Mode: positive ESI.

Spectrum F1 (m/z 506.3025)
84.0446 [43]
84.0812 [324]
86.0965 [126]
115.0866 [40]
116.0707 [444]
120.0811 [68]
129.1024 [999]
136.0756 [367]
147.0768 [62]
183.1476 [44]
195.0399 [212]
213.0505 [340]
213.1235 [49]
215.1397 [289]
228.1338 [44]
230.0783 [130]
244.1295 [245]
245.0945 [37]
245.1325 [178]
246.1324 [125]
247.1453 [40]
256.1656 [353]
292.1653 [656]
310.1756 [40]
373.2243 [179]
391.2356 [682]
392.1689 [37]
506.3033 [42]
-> Fragments with one fitting formula: 147.0768 C5H11N2O3+, 129.1024 C6H13N2O+, 120.0811 C8H10N+, 116.0707 C5H10NO2+, 86.0965 C5H12N+, 84.0812 C5H10N+. Often a marker: 84.0812 (lysine or pipecolate immonium); isomers are possible. Eluted at 113 s.

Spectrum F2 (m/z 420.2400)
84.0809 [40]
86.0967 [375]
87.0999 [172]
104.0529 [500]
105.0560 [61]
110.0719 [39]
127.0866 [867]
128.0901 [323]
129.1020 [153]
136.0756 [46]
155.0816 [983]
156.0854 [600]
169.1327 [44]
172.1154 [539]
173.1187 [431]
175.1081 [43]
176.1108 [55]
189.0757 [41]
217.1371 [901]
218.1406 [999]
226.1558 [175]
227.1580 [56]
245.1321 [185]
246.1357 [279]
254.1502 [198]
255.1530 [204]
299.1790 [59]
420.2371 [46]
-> Fragments with one fitting formula: 155.0816 C7H11N2O2+, 127.0866 C6H11N2O+, 86.0967 C5H12N+. Often a marker: 86.0967 (leucine or isoleucine immonium); isomers are possible. Eluted at 137 s.

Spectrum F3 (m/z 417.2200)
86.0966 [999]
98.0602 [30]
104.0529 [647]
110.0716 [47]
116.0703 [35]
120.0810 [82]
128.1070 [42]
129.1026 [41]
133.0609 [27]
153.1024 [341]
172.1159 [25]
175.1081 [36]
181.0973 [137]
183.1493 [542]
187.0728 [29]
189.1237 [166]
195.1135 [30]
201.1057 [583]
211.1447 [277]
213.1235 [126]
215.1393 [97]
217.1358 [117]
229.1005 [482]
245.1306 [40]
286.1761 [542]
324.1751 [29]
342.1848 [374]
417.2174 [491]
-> Fragments with one fitting formula: 153.1024 C8H13N2O+, 120.0810 C8H10N+, 86.0966 C5H12N+. Often a marker: 86.0966 (leucine or isoleucine immonium); isomers are possible. Eluted at 114 s.

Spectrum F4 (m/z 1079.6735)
86.0965 [270] <C5H12N+>
98.0601 [88] <C5H8NO+>
126.0549 [128] <C6H8NO2+>
183.1493 [530] <C10H19N2O+>
195.1132 [45] <C10H15N2O2+>
211.1442 [507] <C11H19N2O2+>
233.1501 [24]
308.1964 [111] <C16H26N3O3+>
312.1930 [80]
330.2018 [207] <C15H28N3O5+>
421.2831 [74]
427.2553 [686]
540.3393 [999]
-> Composition C52H91N10O14+; not identified further. This ion alone may not settle the call. (p = 0.91). Eluted at 136 s.

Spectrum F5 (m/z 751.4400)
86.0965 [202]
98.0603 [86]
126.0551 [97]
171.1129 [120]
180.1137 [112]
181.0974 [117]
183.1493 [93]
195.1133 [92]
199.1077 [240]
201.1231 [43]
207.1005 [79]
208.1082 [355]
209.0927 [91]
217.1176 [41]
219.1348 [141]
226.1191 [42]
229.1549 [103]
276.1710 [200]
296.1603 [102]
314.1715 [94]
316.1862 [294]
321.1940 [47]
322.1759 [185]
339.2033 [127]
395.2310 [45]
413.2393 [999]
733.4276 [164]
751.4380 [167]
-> Precursor loses H2O to 733.4276. Fragments with one fitting formula: 171.1129 C8H15N2O2+, 126.0551 C6H8NO2+, 98.0603 C5H8NO+, 86.0965 C5H12N+. Often a marker: 86.0965 (leucine or isoleucine immonium); isomers are possible. Tentative formulas, best first: C40H59N6O8+, score 0.11. Eluted at 135 s.

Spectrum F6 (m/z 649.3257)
84.0806 [29]
86.0966 [362] <C5H12N+>
87.1000 [26]
102.0550 [58] <C4H8NO2+>
104.0530 [344] <C4H10NS+>
124.9086 [25]
129.1019 [36]
130.0860 [43] <C6H12NO2+>
141.0659 [27]
157.0976 [37]
175.1077 [30]
183.1493 [933] <C10H19N2O+>
185.0920 [250] <C8H13N2O3+>
201.1060 [30]
201.1234 [52] <C9H17N2O3+>
203.1029 [56] <C8H15N2O4+>
211.1443 [700] <C11H19N2O2+>
219.1342 [110] <C9H19N2O4+>
256.9453 [26]
298.1755 [127] <C14H24N3O4+>
302.7409 [27]
316.1869 [999] <C14H26N3O5+>
316.2217 [50]
342.1858 [50]
398.1171 [25]
399.1234 [38]
447.2274 [149]
618.2208 [27]
-> Ion C27H49N6O10S+, likely [M+H]+ of C27H48N6O10S; structure open. (p = 0.86). Eluted at 126 s.

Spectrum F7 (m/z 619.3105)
84.0809 [81] <C5H10N+>
86.0964 [176] <C5H12N+>
104.0528 [431] <C4H10NS+>
120.0809 [177] <C8H10N+>
129.1022 [179] <C6H13N2O+>
130.0502 [51] <C5H8NO3+>
130.0864 [46] <C6H12NO2+>
147.0765 [225] <C5H11N2O3+>
147.1128 [41] <C6H15N2O2+>
169.1335 [49] <C9H17N2O+>
175.1081 [49] <C7H15N2O3+>
183.1494 [562] <C10H19N2O+>
185.0920 [161] <C8H13N2O3+>
189.1234 [118] <C8H17N2O3+>
195.1123 [44] <C10H15N2O2+>
201.1058 [46] <C9H17N2OS+>
203.1019 [47] <C8H15N2O4+>
211.1443 [398] <C11H19N2O2+>
244.1293 [679] <C10H18N3O4+>
244.1653 [133] <C11H22N3O3+>
251.1213 [132] <C13H19N2OS+>
279.1166 [45]
286.1759 [899] <C13H24N3O4+>
316.1313 [47]
341.1824 [999]
342.1842 [48]
376.1690 [82]
417.2167 [112]
-> Ion C26H47N6O9S+, likely [M+H]+ of C26H46N6O9S; structure open. A better scan would help confirm this. (p = 0.77). Eluted at 132 s.

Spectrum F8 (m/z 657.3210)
86.0965 [77] <C5H12N+>
110.0717 [9] <C5H8N3+>
118.0863 [182] <C5H12NO2+>
126.0545 [12] <C6H8NO2+>
137.9628 [11]
183.1495 [22] <C10H19N2O+>
184.1519 [13]
211.1446 [13] <C11H19N2O2+>
212.1483 [15] <C7H19N5NaO+>
274.1525 [39] <C13H21N3NaO2+>
308.2021 [11] <C21H26NO+>
316.1620 [14]
336.1506 [13]
362.1696 [40]
427.2546 [12]
428.2601 [72]
429.2605 [99]
430.2633 [99] <C17H37N5NaO6+>
459.2201 [85]
482.4190 [13]
556.2742 [206]
595.3228 [130] <C29H44N6NaO6+>
613.2972 [15]
639.3152 [42]
657.3220 [999] <C30H46N6NaO9+ (precursor)>
-> Ion C30H46N6NaO9+, likely [M+Na]+ of C30H46N6O9; structure open. A better scan would help confirm this. (p = 0.81). Eluted at 136 s.
Ranked candidates for C30H46N6O9 [M+Na]+: CC(C)CC(NC(=O)C1CCCN1C(=O)C1CCC(=O)N1)C(=O)N1CCCC1C(=O)N1CCCC1C(=O)NC(C(=O)O)C(C)O (in silico) (10%) | CCC(C)C(NC(=O)C1CCCN1C(=O)C1CCC(=O)N1)C(=O)N1CCCC1C(=O)N1CCCC1C(=O)NC(C(=O)O)C(C)O (in silico) (6%) | other (84%)

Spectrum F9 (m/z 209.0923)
84.0446 [429] <C4H6NO+>
84.0812 [28]
86.0966 [44]
87.0443 [25]
94.0652 [228] <C6H8N+ from *c1ccccc1N>
99.0078 [22]
110.0715 [30]
118.0652 [33]
120.0445 [50] <C7H6NO+ from *C(=O)c1ccccc1N>
123.0919 [28]
125.0711 [45] <C6H9N2O+>
129.1025 [29]
136.0757 [98] <C8H10NO+ from *CC(=O)c1ccccc1N>
146.0602 [157] <C9H8NO+>
150.0551 [79] <C8H8NO2+>
153.1026 [28]
164.0710 [30]
174.0553 [88] <C10H8NO2+>
181.0973 [999] <C9H13N2O2+>
192.0655 [121] <C10H10NO3+>
209.0922 [635] <C10H13N2O3+ (precursor)>
-> Likely Kynurenine, Nc1ccccc1C(=O)CC(N)C(=O)O (C10H12N2O3, [M+H]+). (p = 0.85). Eluted at 34 s.
Ranked candidates for C10H12N2O3 [M+H]+: Kynurenine, Nc1ccccc1C(=O)CC(N)C(=O)O (85%) | other (15%)

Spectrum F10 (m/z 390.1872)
84.0445 [190] <C4H6NO+>
86.0965 [999] <C5H12N+>
102.0550 [186] <C4H8NO2+>
130.0499 [142] <C5H8NO3+>
148.0604 [194] <C5H10NO4+>
152.1069 [34]
170.1182 [24]
197.1284 [68] <C10H17N2O2+>
197.1476 [24]
198.1320 [21]
213.0864 [20]
215.1393 [722] <C10H19N2O3+>
241.0820 [149] <C10H13N2O5+>
243.1340 [489] <C11H19N2O4+>
259.0923 [275] <C10H15N2O6+>
277.1026 [51] <C10H17N2O7+>
390.1881 [30] <C16H28N3O8+ (precursor)>
-> Tentatively Leu-Glu-Glu, CC(C)CC(N)C(=O)NC(CCC(=O)O)C(=O)NC(CCC(=O)O)C(=O)O or a related isomer (C16H27N3O8, [M+H]+). Likely class: Polypeptides. (p = 0.52). Eluted at 33 s.
Ranked candidates for C16H27N3O8 [M+H]+: Leu-Glu-Glu, CC(C)CC(N)C(=O)NC(CCC(=O)O)C(=O)NC(CCC(=O)O)C(=O)O (40%) | Ile-Glu-Glu, CCC(C)C(N)C(=O)NC(CCC(=O)O)C(=O)NC(CCC(=O)O)C(=O)O (6%) | other (54%)

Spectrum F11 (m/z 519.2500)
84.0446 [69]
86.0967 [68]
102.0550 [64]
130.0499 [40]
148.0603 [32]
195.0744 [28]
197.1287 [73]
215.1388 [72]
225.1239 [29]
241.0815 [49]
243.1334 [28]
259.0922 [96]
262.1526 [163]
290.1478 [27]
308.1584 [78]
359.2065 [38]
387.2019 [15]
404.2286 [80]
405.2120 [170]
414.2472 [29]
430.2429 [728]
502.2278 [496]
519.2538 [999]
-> Fragments with one fitting formula: 130.0499 C5H8NO3+, 102.0550 C4H8NO2+, 86.0967 C5H12N+, 84.0446 C4H6NO+. Eluted at 96 s.

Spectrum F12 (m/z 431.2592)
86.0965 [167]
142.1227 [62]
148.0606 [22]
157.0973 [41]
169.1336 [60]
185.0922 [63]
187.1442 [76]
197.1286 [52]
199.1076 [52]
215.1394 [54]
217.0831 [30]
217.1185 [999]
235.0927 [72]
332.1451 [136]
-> Fragments with one fitting formula: 142.1227 C8H16NO+, 86.0965 C5H12N+. Often a marker: 86.0965 (leucine or isoleucine immonium); isomers are possible. Eluted at 35 s.

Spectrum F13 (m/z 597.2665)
288.1688 [22] <C14H23N3NaO2+>
331.0033 [15]
334.1732 [20]
382.1736 [58]
416.2258 [24]
450.1960 [19] <C18H29N5NaO7+>
462.2331 [150]
464.2239 [97]
465.2104 [69]
492.2229 [22]
510.2310 [208] <C24H33N5NaO6+>
533.2686 [230]
579.2564 [52] <C27H36N6NaO7+>
597.2654 [999] <C27H38N6NaO8+ (precursor)>
-> Ion C27H38N6NaO8+, likely [M+Na]+ of C27H38N6O8; structure open. A better scan would help confirm this. (p = 0.71). Eluted at 90 s.
Ranked candidates for C27H38N6O8 [M+Na]+: NC(=O)CCC(NC(=O)C1CCCN1C(=O)C1CCCN1C(=O)C(N)Cc1ccccc1)C(=O)NC(CO)C(=O)O (27%) | other (73%)

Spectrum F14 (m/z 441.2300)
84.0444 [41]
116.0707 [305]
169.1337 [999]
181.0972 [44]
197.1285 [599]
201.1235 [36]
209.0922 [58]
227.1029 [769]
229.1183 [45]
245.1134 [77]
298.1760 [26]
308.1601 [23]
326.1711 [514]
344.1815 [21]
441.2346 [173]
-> Fragments with one fitting formula: 169.1337 C9H17N2O+, 116.0707 C5H10NO2+. Eluted at 68 s.

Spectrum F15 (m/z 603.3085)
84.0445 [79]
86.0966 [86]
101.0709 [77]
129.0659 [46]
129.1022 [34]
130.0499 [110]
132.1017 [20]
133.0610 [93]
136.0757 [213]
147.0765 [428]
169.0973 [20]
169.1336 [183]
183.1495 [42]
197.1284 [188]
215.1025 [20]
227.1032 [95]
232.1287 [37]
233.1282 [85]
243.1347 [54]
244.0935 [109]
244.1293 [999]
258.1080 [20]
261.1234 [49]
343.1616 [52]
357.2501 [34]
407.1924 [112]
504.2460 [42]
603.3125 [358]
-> Tentative formulas, best first: C23H47N4O14+, score 0.54. Assuming C23H47N4O14+: main product ions: 407.1924 C18H31O10+, 343.1616 C13H27O10+, 261.1234 C14H17N2O3+, 244.1293 C10H18N3O4+, 244.0935 C9H14N3O5+, 243.1347 C11H19N2O4+, 233.1282 C13H17N2O2+, 227.1032 C10H15N2O4+, 197.1284 C10H17N2O2+, 183.1495 C10H19N2O+, 169.1336 C9H17N2O+, 147.0765 C5H11N2O3+, 136.0757 C8H10NO+, 133.0610 C4H9N2O3+, 130.0499 C5H8NO3+, 129.0659 C5H9N2O2+, 101.0709 C4H9N2O+, 86.0966 C5H12N+, 84.0445 C4H6NO+. Eluted at 102 s.

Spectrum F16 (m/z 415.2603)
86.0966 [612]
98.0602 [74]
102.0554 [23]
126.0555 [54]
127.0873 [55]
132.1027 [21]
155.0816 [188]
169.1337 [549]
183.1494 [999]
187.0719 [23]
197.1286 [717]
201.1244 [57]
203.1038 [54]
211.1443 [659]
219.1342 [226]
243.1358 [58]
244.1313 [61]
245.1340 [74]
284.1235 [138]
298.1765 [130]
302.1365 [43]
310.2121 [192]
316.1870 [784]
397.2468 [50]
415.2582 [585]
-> Fragments with one fitting formula: 169.1337 C9H17N2O+, 155.0816 C7H11N2O2+, 127.0873 C6H11N2O+, 126.0555 C6H8NO2+, 98.0602 C5H8NO+, 86.0966 C5H12N+. Often a marker: 86.0966 (leucine or isoleucine immonium); isomers are possible. Eluted at 87 s.

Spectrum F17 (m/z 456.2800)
83.0604 [105] <C4H7N2+>
84.0445 [79] <C4H6NO+>
86.0966 [999] <C5H12N+>
101.0711 [97] <C4H9N2O+>
116.0706 [905] <C5H10NO2+>
127.0867 [83] <C6H11N2O+>
138.0915 [83] <C8H12NO+>
155.0814 [89] <C7H11N2O2+>
155.1182 [109] <C8H15N2O+>
169.1342 [70] <C9H17N2O+>
182.1289 [555] <C9H16N3O+>
183.1129 [586] <C9H15N2O2+>
197.1283 [100] <C10H17N2O2+>
200.1394 [695] <C9H18N3O2+>
210.1238 [480] <C10H16N3O2+>
211.1081 [105] <C10H15N2O3+>
215.1394 [277] <C10H19N2O3+>
226.1189 [96] <C10H16N3O3+>
228.1345 [557] <C10H18N3O3+>
229.1549 [393] <C11H21N2O3+>
242.1504 [56] <C11H20N3O3+>
272.1600 [117] <C12H22N3O4+>
323.2074 [284] <C16H27N4O3+>
324.1914 [79] <C16H26N3O4+>
341.2188 [414] <C16H29N4O4+>
411.2619 [55] <C20H35N4O5+>
438.2712 [177] <C21H36N5O5+>
456.2822 [109] <C21H38N5O6+ (precursor)>
-> Ion formula probably C21H38N5O6+. A better scan would help confirm this. (p = 0.70). Eluted at 126 s.
Ranked candidates for C21H37N5O6 [M+H]+: CC(C)CC(NC(=O)C(CCC(N)=O)NC(=O)C1CCCN1C(=O)C(N)C(C)C)C(=O)O (in silico) (9%) | CCC(C)C(NC(=O)C(CCC(N)=O)NC(=O)C1CCCN1C(=O)C(N)C(C)C)C(=O)O (in silico) (3%) | other (88%)

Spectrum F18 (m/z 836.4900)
101.0711 [61] <C4H9N2O+>
116.0705 [144] <C5H10NO2+>
140.0708 [157] <C7H10NO2+>
169.1336 [731] <C9H17N2O+>
184.1084 [224] <C8H14N3O2+>
185.0923 [147] <C8H13N2O3+>
197.1285 [999] <C10H17N2O2+>
212.1029 [189] <C9H14N3O3+>
213.0876 [43]
213.1231 [620] <C10H17N2O3+>
230.1136 [136] <C9H16N3O4+>
264.1368 [47]
266.1148 [41]
268.2030 [55] <C14H26N3O2+>
292.1293 [60]
296.1968 [664] <C15H26N3O3+>
298.1764 [52]
310.1400 [148]
367.2729 [105]
381.2135 [55]
395.2655 [222]
408.2264 [69]
409.2079 [178]
507.2905 [157]
508.2773 [135]
525.3041 [135]
606.3598 [359]
624.3715 [393]
-> Ion C39H66N9O11+, likely [M+H]+ of C39H65N9O11; structure open. (p = 0.80). Eluted at 138 s.

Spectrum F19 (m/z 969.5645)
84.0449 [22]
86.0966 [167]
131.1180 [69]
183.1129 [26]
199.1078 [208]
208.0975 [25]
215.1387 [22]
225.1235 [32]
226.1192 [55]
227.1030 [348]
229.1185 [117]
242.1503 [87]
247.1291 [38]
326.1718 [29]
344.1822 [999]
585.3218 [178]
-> Fragments with one fitting formula: 131.1180 C6H15N2O+, 86.0966 C5H12N+. Often a marker: 86.0966 (leucine or isoleucine immonium); isomers are possible. Eluted at 120 s.

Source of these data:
Organism: Pseudomonas chlororaphis
Instrument: Q Exactive
Time: 48 h
Genotype: wild type
Medium: LB agar
Study: Pseud Bac timecourse 2
Repository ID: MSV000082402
